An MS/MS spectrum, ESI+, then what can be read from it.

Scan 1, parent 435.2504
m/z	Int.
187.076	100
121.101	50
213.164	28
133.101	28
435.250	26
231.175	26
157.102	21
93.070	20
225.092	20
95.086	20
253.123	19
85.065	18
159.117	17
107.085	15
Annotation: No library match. Candidate ion formulas, none certain: C23H35N2O6+ (87% of fragment height). Low-mass fragments fit 159.117 C12H15+, 157.102 C12H13+, 133.101 C10H13+, 121.101 C9H13+, 107.085 C8H11+, 95.086 C7H11+, 93.070 C7H9+, 85.065 C5H9O+. RT = 6.5 min

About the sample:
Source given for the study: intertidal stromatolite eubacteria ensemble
Acquired on: Q Exactive
Study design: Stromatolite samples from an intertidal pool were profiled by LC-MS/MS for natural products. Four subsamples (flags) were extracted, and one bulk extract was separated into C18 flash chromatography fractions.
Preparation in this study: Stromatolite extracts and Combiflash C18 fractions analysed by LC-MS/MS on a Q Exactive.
Setting: intertidal pool
Data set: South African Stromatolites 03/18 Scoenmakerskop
